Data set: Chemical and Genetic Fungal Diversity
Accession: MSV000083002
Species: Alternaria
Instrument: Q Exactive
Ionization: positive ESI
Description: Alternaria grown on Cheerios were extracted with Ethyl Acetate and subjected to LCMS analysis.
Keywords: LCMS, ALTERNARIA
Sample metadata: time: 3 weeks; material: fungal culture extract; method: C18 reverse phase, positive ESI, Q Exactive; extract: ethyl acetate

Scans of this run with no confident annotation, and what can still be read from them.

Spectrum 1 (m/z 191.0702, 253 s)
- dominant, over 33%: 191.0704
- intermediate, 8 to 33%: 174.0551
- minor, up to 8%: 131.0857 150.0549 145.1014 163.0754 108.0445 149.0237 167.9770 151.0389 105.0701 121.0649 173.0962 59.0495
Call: Composition C11H11O3+; not identified further. A better scan would help confirm this.

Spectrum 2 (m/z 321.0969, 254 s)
- dominant, over 33%: 243.0654 [C14H11O4+] 231.0654 [C13H11O4+]
- intermediate, 8 to 33%: 261.0760 [C14H13O5+] 303.0504 277.0709 [C14H13O6+] 303.1703 86.0965 244.0686
- minor, up to 8%: 217.0859 [C13H13O3+] 215.0705 [C13H11O3+] 187.0755 [C12H11O2+] 257.0448 [C14H9O5+] 190.0863 235.0967 218.0810 233.0809 203.0705 154.0864 232.0688 120.0809 204.0784 285.1609 229.0495 175.0755 128.1071 166.0863 275.0559 205.0859
Call: Ion C16H17O7+, likely [M+H]+ of C16H16O7; structure open. Confidence 0.80.

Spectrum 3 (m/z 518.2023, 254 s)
- dominant, over 33%: 243.0654 [C14H11O4+] 198.1127 [C10H16NO3+]
- intermediate, 8 to 33%: 261.0760 [C14H13O5+] 303.0500 [C15H11O7+] 244.0687
- minor, up to 8%: 303.0865 [C16H15O6+] 217.0861 [C13H13O3+] 199.1162 153.0910 231.0654 235.0967 181.0861 277.1074 215.0706 257.0445 142.0500 125.0234 180.1023 139.0394 187.0756 499.2677 262.0790 86.0965 289.0714 304.0529 125.0597
Call: Best ion formula, uncertain: C26H32NO10+. This ion alone may not settle the call. Confidence 0.79.

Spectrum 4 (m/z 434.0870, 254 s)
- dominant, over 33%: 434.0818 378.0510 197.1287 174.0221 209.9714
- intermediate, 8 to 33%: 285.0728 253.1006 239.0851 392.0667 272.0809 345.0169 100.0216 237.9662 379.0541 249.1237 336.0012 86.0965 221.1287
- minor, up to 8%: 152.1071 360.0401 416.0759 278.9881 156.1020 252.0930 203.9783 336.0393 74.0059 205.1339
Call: Small ions: 156.1020 C8H14NO2+, 152.1071 C9H14NO+, 86.0965 C5H12N+.

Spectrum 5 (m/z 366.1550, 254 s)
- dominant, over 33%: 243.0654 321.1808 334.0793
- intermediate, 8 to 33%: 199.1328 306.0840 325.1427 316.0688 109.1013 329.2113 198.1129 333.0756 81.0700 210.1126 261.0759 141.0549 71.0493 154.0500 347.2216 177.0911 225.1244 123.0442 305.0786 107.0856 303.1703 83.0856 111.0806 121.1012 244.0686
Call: Small ions: 154.0500 C7H8NO3+, 141.0549 C7H9O3+, 123.0442 C7H7O2+, 121.1012 C9H13+, 111.0806 C7H11O+, 109.1013 C8H13+, 107.0856 C8H11+, 83.0856 C6H11+, 81.0700 C6H9+, 71.0493 C4H7O+.

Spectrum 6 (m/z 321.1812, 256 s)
- dominant, over 33%: 321.1810 [C17H25N2O4+ precursor]
- intermediate, 8 to 33%: 231.0654 303.1704 [C17H23N2O3+] 86.0965 [C5H12N+] 243.0654 303.0502 190.0865 [C11H12NO2+] 120.0809 [C8H10N+] 218.0814 [C12H12NO3+] 277.0709 162.0914 [C10H12NO+]
- minor, up to 8%: 154.0864 [C8H12NO2+] 285.1601 [C17H21N2O2+] 132.1021 [C6H14NO2+] 236.0919 [C12H14NO4+] 208.0970 [C11H14NO3+] 220.0971 [C12H14NO3+] 150.0915 [C9H12NO+] 257.0449 261.0760 156.1021 [C8H14NO2+] 275.1758 [C16H23N2O2+] 203.0704 [C12H11O3+] 138.0913 [C8H12NO+] 304.1770 232.0685 257.1655 [C16H21N2O+] 168.1021 [C9H14NO2+]
Call: Ion C17H25N2O4+, likely [M+H]+ of C17H24N2O4; structure open. A better scan would help confirm this. Confidence 0.92.
Chance of each structure for C17H24N2O4 [M+H]+: CC(=O)NC(Cc1ccccc1)C(=O)NC(CC(C)C)C(=O)O (0.40); CC(=O)NC(CC(C)C)C(=O)NC(Cc1ccccc1)C(=O)O (0.08); not listed (0.52)

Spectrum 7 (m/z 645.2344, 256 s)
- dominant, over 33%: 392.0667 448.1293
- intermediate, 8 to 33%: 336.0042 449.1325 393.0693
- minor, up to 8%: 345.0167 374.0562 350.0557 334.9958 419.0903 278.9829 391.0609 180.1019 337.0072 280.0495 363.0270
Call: Best ion formula, uncertain: C33H39O13+. What was isolated is the M+2 isotope of that ion.

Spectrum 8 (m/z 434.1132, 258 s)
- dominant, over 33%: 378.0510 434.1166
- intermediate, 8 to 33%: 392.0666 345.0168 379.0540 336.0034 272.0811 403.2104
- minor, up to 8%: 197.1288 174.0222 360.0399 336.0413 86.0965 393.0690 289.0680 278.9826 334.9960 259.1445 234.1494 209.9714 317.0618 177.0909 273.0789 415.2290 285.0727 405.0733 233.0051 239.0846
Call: Losses from the precursor: C3H6 to 392.0666, C4H8 to 378.0510. Small ions: 86.0965 C5H12N+.

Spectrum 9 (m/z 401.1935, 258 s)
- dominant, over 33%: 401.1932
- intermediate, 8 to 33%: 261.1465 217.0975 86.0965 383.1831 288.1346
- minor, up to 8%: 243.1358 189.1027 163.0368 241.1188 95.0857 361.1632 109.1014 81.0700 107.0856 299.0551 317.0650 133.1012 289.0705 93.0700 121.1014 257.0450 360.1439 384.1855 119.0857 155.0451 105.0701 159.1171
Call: Formula candidates: C19H25N6O4+ 0.61. If right, neutral C19H24N6O4, [M+H]+. If C19H25N6O4+: fragment formulas: 383.1831 C19H23N6O3+, 361.1632 C16H21N6O4+, 288.1346 C15H18N3O3+, 261.1465 C12H17N6O+, 243.1358 C12H15N6+, 241.1188 C11H17N2O4+, 217.0975 C12H13N2O2+, 189.1027 C11H13N2O+, 159.1171 C12H15+, 155.0451 C6H7N2O3+, 133.1012 C10H13+, 121.1014 C9H13+, 119.0857 C9H11+, 109.1014 C8H13+, 107.0856 C8H11+, 105.0701 C8H9+, 95.0857 C7H11+, 93.0700 C7H9+, 86.0965 C5H12N+, 81.0700 C6H9+. Losses from the precursor: H2O to 383.1831.

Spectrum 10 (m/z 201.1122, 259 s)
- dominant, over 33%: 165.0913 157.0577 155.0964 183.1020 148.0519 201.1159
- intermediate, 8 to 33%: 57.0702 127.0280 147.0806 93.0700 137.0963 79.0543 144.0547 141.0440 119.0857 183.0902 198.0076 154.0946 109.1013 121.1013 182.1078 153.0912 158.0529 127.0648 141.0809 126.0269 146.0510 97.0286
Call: Ion C10H17O4+, likely [M+H]+ of C10H16O4; structure open.

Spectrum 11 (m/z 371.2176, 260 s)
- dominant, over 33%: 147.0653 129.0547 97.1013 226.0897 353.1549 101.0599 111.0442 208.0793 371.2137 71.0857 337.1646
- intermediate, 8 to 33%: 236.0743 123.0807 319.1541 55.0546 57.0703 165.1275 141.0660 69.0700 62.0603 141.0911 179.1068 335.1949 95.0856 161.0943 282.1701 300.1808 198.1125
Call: Formula candidates: C18H31N2O6+ 0.20. Small ions: 165.1275 C11H17O+, 147.0653 C6H11O4+, 141.0911 C8H13O2+, 141.0660 C6H9N2O2+, 129.0547 C6H9O3+, 123.0807 C8H11O+, 111.0442 C6H7O2+, 101.0599 C5H9O2+, 97.1013 C7H13+, 95.0856 C7H11+, 71.0857 C5H11+, 69.0700 C5H9+, 62.0603 C2H8NO+, 57.0703 C4H9+, 55.0546 C4H7+.

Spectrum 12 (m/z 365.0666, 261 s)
- dominant, over 33%: 365.0656 [C20H13O7+ precursor]
- intermediate, 8 to 33%: 347.0551 [C20H11O6+] 319.0602 [C19H11O5+] 304.1544 290.0575 [C18H10O4+•] 333.0757
- minor, up to 8%: 303.0651 [C19H11O4+] 198.1128 346.1656 265.1158 212.0450 163.0750 348.0585 305.1573 291.0635 329.2108 198.0296 347.2226 195.0993 321.0752 [C19H13O5+] 347.1784 168.1019 320.0640 305.0443 346.0574 86.0965 325.1409 305.0808
Call: Best ion formula, uncertain: C20H13O7+. Confidence 0.86.

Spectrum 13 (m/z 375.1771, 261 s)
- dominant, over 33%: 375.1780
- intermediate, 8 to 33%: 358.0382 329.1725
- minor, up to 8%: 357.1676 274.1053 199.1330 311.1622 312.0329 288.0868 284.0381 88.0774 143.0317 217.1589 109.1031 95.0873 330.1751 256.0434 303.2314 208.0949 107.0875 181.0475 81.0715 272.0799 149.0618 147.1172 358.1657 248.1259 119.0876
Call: Best ion formula, uncertain: C19H28NaO6+.

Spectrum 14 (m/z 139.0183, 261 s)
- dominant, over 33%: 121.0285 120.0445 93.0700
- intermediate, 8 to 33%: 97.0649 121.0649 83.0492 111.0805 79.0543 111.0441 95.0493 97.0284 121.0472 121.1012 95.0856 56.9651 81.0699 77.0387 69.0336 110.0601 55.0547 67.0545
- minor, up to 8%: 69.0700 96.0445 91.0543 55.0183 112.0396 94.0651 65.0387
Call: Reads as calcium adduct ion (CaC4H7N2O+). A better scan would help confirm this. Confidence 0.77.

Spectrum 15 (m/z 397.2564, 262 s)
- dominant, over 33%: 397.2560 [C20H38NaO6+ precursor]
- intermediate, 8 to 33%: 379.2456 [C20H36NaO5+]
- minor, up to 8%: 380.2491 251.1755 86.0965 252.1792 279.1705
Call: Ion C20H38NaO6+, likely [M+Na]+ of C20H38O6; structure open. Confidence 0.90.

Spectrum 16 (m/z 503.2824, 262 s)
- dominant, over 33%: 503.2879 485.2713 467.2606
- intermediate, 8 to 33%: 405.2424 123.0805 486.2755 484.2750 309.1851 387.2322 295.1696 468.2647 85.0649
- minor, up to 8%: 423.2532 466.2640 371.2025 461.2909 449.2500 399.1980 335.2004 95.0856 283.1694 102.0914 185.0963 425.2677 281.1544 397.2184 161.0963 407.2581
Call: Formula candidates: C29H43O5S+ 0.40. Losses from the precursor: H2O to 485.2713, 2 H2O to 467.2606. Small ions: 123.0805 C8H11O+, 102.0914 C5H12NO+, 95.0856 C7H11+, 85.0649 C5H9O+.

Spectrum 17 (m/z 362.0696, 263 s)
- dominant, over 33%: 344.0587 [C17H14NO5S+] 326.0483 [C17H12NO4S+] 362.0688 [C17H16NO6S+ precursor]
- intermediate, 8 to 33%: 321.0604 231.0655 [C13H11O4+] 259.1446 316.0639 [C16H14NO4S+] 277.0709 [C14H13O6+] 345.0621 274.0536 [C14H12NO3S+] 298.0531 [C16H12NO3S+] 327.0514
- minor, up to 8%: 303.0515 246.0586 [C13H12NO2S+] 231.1501 287.1392 86.0965 321.1810 343.1926 285.0216 145.1012 177.0888 187.1481 109.1013 275.0564 107.0857 154.0864 81.0700
Call: Best ion formula, uncertain: C17H16NO6S+. Confidence 0.63.

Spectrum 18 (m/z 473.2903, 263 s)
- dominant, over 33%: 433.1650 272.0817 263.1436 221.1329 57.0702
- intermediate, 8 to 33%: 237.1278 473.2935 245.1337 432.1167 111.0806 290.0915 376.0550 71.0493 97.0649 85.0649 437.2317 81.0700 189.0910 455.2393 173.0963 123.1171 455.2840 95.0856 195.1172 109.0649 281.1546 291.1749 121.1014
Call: Ion C28H41O6+, likely [M+H]+ of C28H40O6; structure open.

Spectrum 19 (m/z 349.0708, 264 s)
- dominant, over 33%: 349.0707 [C20H13O6+ precursor] 303.0653 [C19H11O4+]
- intermediate, 8 to 33%: 331.0602 [C20H11O5+]
- minor, up to 8%: 289.0497 304.0686 321.0759 [C19H13O5+] 154.0499 210.1126 332.0650 302.0576 331.1889 263.0706 290.0536 319.0592 287.1640 151.0729 275.0715 322.0789
Call: Ion C20H13O6+, likely [M+H]+ of C20H12O6; structure open. Confidence 0.86.
Chance of each structure for C20H12O6 [M+H]+: O=c1ccc2c3c4c(c(O)cc3c3ccc(O)c1c3-2)C(O)C1OC1C=4O (0.18); Daldinone B, O=C1C(O)c2c(O)cc3c(c2C2OC12)-c1ccc(O)c2c(O)ccc-3c12 (0.04); Altertoxin III, O=C1c2c(O)ccc3c2C(c2ccc(O)c4c2C3C2OC2C4=O)C2OC12 (0.04); O=C1c2c(O)ccc3c2C(C2OC12)C1c2c-3ccc(O)c2C(=O)C2OC21 (in silico) (0.04); not listed (0.70)
